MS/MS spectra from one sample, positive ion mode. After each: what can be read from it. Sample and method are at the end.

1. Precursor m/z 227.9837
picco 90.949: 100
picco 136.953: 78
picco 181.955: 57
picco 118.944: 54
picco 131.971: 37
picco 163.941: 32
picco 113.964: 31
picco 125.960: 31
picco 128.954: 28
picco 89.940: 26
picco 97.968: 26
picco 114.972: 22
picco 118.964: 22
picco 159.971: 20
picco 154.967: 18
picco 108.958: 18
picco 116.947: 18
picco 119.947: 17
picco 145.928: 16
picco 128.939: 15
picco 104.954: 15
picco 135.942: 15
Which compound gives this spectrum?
Likely inorganic or metal-containing ion. Confidence 0.80. It comes off at 13 s.

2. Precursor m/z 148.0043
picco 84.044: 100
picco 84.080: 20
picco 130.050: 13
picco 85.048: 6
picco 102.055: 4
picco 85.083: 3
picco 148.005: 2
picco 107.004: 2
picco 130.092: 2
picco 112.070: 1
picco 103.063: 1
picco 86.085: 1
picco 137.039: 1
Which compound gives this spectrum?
Not annotated. It comes off at 16 s.

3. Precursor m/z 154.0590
picco 136.049: 100 = C4H7N3NaO+ loss of H2O
picco 95.063: 22
picco 105.006: 15
picco 112.055: 11
picco 126.019: 11
picco 154.057: 11
picco 74.975: 10
picco 146.063: 10
picco 103.953: 9
picco 110.012: 9
picco 110.071: 8
picco 84.011: 8
picco 102.024: 7
picco 125.011: 4
Which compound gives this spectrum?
Tentative composition C4H9N3NaO2+. This scan alone may not settle the call. Confidence 0.82. It comes off at 17 s.
Ranked candidates for C4H9N3O2 [M+Na]+: Creatine, CN(CC(=O)O)C(=N)N, p=28%; something else, p=72%

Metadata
Organism or sample type: Mus musculus
MS platform: maXis
Preparation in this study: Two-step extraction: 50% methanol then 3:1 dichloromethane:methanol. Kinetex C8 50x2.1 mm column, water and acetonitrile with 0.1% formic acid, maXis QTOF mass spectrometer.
Material: heart tissue
Health: uninfected control
Data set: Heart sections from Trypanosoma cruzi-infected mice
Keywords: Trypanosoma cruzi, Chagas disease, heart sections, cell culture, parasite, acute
